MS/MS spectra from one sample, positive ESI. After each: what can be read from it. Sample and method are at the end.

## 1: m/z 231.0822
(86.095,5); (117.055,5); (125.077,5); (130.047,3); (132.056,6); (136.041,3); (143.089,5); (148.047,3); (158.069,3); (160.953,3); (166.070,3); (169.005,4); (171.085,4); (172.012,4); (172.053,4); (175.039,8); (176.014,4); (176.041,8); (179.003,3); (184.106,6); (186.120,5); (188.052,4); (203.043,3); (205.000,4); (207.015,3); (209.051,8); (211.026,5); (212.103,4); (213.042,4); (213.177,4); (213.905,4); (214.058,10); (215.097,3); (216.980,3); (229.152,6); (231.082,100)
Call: Fragments with one fitting formula: 117.055 C5H9O3+. tR 25 s.

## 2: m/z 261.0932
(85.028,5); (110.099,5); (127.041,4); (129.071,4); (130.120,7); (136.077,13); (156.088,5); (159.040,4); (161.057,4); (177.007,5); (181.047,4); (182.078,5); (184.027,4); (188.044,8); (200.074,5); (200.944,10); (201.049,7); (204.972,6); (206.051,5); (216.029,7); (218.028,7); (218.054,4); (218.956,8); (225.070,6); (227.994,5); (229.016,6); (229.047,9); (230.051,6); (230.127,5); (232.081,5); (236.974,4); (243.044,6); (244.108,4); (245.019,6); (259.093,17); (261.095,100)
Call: Neutral losses: CH5N to 230.051. Fragments with one fitting formula: 136.077 C8H10NO+. tR 25 s.

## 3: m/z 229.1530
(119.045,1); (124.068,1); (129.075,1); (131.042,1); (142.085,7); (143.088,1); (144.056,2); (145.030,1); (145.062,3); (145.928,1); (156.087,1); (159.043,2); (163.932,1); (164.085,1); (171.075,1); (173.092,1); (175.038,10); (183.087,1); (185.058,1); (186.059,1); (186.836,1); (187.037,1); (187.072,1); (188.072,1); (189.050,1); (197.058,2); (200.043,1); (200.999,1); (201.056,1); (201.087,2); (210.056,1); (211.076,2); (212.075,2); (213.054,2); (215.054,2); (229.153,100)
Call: Ion formula probably C11H21N2O3+. This scan alone may not settle the call. tR 35 s.

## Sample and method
Sample origin: Citrus sinensis
Instrument: maXis 4G
Preparation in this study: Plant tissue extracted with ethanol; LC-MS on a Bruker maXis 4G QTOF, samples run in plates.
Material: Roots
Hlb disease rating: 5
Strain: Valencia
Genotype: rootstock: Swingle
Project: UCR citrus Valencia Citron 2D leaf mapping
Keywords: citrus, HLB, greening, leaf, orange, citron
